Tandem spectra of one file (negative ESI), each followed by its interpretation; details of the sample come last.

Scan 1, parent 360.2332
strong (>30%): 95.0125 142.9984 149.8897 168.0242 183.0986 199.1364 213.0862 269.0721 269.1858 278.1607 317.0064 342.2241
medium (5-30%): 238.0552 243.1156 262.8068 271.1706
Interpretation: Tentative formulas, best first: C17H34N3O3S- (score 0.09, explains 54%). Losses from the precursor: H2O to 342.2241. Eluted at 5.5 min. CE 15.

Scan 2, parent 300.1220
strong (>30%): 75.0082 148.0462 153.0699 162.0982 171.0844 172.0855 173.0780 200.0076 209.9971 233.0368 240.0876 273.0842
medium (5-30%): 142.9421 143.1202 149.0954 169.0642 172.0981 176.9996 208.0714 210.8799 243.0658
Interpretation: No annotation. Eluted at 4.3 min. CE 15.

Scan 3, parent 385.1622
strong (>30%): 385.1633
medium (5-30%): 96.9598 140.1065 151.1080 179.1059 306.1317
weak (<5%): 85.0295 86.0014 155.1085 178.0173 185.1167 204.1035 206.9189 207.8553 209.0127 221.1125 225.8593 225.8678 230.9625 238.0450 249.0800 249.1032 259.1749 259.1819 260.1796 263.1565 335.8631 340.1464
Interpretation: No annotation. Eluted at 4.0 min. CE 15.

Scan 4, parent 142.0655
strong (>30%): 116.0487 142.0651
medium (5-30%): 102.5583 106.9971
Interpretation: Composition C10H8N-; not identified further. A better scan would help confirm this. Much of the strong signal is not assigned to this ion. Eluted at 3.9 min. CE 15.

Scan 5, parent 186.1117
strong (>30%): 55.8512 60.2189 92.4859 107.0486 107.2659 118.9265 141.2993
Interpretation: Best ion formula, uncertain: C9H16NO3-. A better scan would help confirm this. Much of the strong signal is not assigned to this ion. Eluted at 5.1 min. CE 15.

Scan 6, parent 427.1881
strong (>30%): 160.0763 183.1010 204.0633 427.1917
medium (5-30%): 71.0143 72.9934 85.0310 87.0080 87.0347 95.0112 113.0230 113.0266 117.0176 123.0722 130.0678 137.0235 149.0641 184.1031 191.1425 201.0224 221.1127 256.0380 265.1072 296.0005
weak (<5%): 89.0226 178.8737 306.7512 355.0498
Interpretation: No confident match or formula. The spectrum may be mixed. Eluted at 4.0 min. CE 15.

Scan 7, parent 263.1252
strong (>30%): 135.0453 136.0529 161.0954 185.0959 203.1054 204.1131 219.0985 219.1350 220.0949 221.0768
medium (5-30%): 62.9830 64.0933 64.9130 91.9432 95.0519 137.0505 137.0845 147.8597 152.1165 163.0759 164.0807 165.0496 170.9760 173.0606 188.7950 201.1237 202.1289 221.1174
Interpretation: Losses from the precursor: CO2 to 219.1350, C2H4O2 to 203.1054. Eluted at 5.4 min. CE 15.

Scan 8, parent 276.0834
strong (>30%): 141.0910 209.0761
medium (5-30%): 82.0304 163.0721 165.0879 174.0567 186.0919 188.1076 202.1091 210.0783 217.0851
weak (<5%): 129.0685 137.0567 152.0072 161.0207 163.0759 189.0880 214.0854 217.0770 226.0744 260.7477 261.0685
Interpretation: Tentative formulas, best first: C13H14N3O2S- (score 0.09, explains 62%). Eluted at 4.4 min. CE 15.

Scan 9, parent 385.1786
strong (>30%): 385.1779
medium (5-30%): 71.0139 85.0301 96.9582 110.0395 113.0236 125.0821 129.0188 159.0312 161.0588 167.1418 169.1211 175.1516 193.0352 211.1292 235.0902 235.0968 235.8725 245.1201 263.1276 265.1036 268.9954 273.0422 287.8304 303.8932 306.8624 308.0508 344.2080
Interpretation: Unassigned. Eluted at 5.2 min. CE 15.

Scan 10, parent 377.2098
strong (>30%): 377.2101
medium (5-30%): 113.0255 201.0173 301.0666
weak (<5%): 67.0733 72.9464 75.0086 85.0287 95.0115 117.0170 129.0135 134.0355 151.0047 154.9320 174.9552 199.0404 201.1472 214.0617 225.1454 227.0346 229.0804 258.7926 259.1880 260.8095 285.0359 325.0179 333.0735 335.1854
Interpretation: No annotation. Eluted at 5.9 min. CE 15.

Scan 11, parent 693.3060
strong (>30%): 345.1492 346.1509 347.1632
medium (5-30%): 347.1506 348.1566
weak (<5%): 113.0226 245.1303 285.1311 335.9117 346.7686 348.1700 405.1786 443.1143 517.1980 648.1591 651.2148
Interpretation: Possibly a dimer of the ion at 346.1509. Eluted at 4.7 min. CE 15.

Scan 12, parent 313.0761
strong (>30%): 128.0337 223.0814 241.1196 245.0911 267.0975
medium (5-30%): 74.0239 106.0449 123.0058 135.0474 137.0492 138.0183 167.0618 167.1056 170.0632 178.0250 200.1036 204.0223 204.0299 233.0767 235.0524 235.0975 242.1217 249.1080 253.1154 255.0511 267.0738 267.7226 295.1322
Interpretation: No confident match or formula. Eluted at 4.0 min. CE 15.

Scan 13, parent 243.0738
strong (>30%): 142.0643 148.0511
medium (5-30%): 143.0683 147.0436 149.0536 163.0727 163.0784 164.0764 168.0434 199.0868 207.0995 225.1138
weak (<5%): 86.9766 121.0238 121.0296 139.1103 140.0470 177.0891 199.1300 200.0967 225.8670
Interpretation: Tentative formulas, best first: C8H11N4O5- (score 0.27, explains 49%). Losses from the precursor: C2H5NO2 to 168.0434. Eluted at 5.8 min. CE 15.

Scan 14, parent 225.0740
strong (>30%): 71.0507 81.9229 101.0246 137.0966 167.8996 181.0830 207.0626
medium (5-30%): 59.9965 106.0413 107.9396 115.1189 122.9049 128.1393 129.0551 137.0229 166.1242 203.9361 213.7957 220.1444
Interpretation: Losses from the precursor: H2O to 207.0626. Eluted at 5.1 min. CE 15.

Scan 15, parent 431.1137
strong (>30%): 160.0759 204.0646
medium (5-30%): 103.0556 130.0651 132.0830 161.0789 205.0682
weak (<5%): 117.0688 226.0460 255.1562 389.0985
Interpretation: Unknown. Eluted at 4.1 min. CE 15.

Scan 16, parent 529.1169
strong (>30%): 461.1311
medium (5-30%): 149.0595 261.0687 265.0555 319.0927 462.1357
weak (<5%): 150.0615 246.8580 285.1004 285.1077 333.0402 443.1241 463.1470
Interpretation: No confident match or formula. Eluted at 5.8 min. CE 15.

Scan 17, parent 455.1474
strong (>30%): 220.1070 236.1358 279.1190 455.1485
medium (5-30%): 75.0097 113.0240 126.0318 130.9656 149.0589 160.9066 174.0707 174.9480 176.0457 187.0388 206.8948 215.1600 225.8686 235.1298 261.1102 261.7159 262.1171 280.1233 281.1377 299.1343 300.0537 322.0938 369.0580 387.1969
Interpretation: Unknown. Eluted at 5.3 min. CE 15.

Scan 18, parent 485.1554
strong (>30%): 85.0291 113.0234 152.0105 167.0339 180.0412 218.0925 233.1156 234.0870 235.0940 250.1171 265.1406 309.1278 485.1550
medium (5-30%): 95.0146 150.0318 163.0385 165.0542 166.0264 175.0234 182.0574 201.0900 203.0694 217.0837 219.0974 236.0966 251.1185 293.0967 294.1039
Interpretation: Unassigned. Eluted at 4.4 min. CE 15.

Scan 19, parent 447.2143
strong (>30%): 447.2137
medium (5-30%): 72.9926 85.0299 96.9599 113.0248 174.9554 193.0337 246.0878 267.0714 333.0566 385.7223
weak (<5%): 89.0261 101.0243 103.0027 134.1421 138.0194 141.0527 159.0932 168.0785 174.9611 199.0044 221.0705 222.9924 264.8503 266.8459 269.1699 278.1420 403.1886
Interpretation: Unassigned. Eluted at 3.9 min. CE 15.

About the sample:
Acquired on: Waters SYNAPT G2-S
